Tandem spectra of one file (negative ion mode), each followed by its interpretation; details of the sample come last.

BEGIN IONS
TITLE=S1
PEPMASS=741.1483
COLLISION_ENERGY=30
165.019 999 C8H5O4-
635.312 119
END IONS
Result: Tentatively O=C(O)c1ccc(C(=O)OCCOC(=O)c2ccc(C(=O)OCCOC(=O)c3ccc(C(=O)OCCOC(=O)c4ccc(C(=O)O)cc4)cc3)cc2)cc1 (C38H30O16, [M-H]-). A better scan would help confirm this. RT = 359 s.
Chance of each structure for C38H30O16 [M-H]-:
  O=C(O)c1ccc(C(=O)OCCOC(=O)c2ccc(C(=O)OCCOC(=O)c3ccc(C(=O)OCCOC(=O)c4ccc(C(=O)O)cc4)cc3)cc2)cc1, p=0.51
  other, p=0.49

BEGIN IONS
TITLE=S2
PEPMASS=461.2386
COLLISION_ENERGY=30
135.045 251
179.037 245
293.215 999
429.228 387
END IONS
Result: Ion formula probably C22H37O10-. A better scan would help confirm this. RT = 360 s

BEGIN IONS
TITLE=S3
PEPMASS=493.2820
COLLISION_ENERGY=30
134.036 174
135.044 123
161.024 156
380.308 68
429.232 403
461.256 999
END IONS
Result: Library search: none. Formula candidates: C28H37N4O4- (score 0.09, explains 91%). Mass differences fit CH4O to 461.256. RT = 361 s

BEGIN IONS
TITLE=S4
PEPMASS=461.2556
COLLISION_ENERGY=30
134.036 376 C8H6O2-•
161.024 220 C9H5O3-
293.212 999 C18H29O3-
429.228 383 C25H33O6- (loss of CH4O)
434.196 96
461.253 412 C26H37O7- (precursor)
END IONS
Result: Composition C26H37O7-; not identified further. A better scan would help confirm this. The spectrum may be mixed. RT = 361 s.
Chance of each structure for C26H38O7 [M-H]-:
  COC(=O)C1C(=O)C(C)=C2OC3(CC2(C)C1CO)C(C)CCC1C(C)(C)OC(=O)CCC13C, p=0.11
  Asnovolin B, COC(=O)C1C(=O)C(C)=C2OC3(CC2(CO)C1C)C(C)CCC1C(C)(C)OC(=O)CCC13C, p=0.04
  other, p=0.85

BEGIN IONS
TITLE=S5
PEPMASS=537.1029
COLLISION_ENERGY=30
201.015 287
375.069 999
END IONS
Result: [M+Na-2H]- of C25H24O12, probably 3,4-di-O-caffeoylquinic acid, O=C(C=Cc1ccc(O)c(O)c1)OC1CC(O)(C(=O)O)CC(O)C1OC(=O)C=Cc1ccc(O)c(O)c1. Class: Organooxygen compounds. Another ion of the same compound would help confirm this. RT = 362 s

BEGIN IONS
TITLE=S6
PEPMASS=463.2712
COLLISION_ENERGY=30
134.037 822 C8H6O2-•
135.045 820 C8H7O2-
175.041 228
179.034 397 C9H7O4-
295.228 999 C18H31O3-
431.242 636 C25H35O6- (loss of CH4O)
463.270 762 C26H39O7- (precursor)
END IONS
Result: Ion formula probably C26H39O7-. A better scan would help confirm this. RT = 363 s

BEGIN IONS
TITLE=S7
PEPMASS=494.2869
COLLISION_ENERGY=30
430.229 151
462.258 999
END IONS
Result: Ion formula probably C27H41O8-. The selected precursor is its M+1 isotope peak. RT = 363 s

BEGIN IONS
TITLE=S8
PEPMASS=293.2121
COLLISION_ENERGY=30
221.155 999 C14H21O2- (loss of C4H8O)
273.853 546
END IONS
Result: Ion formula probably C18H29O3-. May be an in-source fragment. RT = 366 s

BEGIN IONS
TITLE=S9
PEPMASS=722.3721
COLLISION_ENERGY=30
179.055 491
235.086 720
277.217 430 C18H29O2-
278.223 999 C16H28N3O-
397.137 831
398.138 799
415.147 872
416.148 700 C23H20N4O4-•
END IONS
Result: [M-H]- of C45H49N5O4, probably Vepdegestrant, O=C1CCC(N2Cc3cc(N4CCN(CC5CCN(c6ccc(C7c8ccc(O)cc8CCC7c7ccccc7)cc6)CC5)CC4)ccc3C2=O)C(=O)N1. A better scan would help confirm this. RT = 368 s.
Chance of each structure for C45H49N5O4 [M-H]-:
  Vepdegestrant, O=C1CCC(N2Cc3cc(N4CCN(CC5CCN(c6ccc(C7c8ccc(O)cc8CCC7c7ccccc7)cc6)CC5)CC4)ccc3C2=O)C(=O)N1, p=0.72
  other, p=0.28

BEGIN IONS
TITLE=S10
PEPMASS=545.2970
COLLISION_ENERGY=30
144.143 93
228.452 84
253.095 99
263.202 999 C17H27O2-
END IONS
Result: Ion formula probably C27H45O11-. RT = 369 s.
Chance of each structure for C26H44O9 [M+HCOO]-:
  Mupirocin, CC(=CC(=O)OCCCCCCCCC(=O)O)CC1OCC(CC2OC2C(C)C(C)O)C(O)C1O, p=0.30
  other, p=0.70

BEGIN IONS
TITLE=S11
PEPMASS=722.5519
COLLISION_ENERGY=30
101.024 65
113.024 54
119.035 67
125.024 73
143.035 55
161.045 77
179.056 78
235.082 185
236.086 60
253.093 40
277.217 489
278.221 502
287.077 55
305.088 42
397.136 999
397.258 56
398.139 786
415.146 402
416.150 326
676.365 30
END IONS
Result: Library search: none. Formula: undetermined. By mass alone: 113.024 C5H5O3-, 101.024 C4H5O3-. The spectrum may be mixed. RT = 372 s

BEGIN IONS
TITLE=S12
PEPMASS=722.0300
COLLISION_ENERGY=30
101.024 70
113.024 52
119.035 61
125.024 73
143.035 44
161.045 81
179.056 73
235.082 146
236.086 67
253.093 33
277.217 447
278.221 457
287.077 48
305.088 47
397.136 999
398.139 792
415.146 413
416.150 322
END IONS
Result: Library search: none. Formula: undetermined. By mass alone: 113.024 C5H5O3-, 101.024 C4H5O3-. The spectrum may be mixed. RT = 373 s

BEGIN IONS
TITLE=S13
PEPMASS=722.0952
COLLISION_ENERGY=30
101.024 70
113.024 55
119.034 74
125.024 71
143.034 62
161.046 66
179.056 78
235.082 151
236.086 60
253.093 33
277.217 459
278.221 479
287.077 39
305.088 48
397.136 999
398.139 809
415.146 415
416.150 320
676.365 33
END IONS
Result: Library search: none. Formula: undetermined. By mass alone: 113.024 C5H5O3-, 101.024 C4H5O3-. The spectrum may be mixed. RT = 373 s

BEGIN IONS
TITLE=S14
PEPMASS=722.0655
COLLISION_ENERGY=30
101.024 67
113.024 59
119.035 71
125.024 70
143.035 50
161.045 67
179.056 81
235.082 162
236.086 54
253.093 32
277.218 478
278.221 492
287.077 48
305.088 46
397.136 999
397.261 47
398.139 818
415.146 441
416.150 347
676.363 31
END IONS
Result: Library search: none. Formula: undetermined. By mass alone: 113.024 C5H5O3-, 101.024 C4H5O3-. The spectrum may be mixed. RT = 374 s

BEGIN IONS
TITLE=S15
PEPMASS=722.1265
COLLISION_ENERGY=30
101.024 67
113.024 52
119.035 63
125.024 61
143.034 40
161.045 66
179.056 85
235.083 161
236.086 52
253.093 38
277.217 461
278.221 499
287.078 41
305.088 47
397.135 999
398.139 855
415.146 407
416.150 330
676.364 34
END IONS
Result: Reads as multiply charged ion. Another ion of the same compound would help confirm this. The spectrum may be mixed. RT = 374 s

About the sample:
Sample origin: Ipomoea batatas
MS platform: Shimadzu LCMS-9030
Material: leaves
Method: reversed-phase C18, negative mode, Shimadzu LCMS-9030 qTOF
Extract: 80% methanol
Strain: Jane
Sample: number: 3
Study: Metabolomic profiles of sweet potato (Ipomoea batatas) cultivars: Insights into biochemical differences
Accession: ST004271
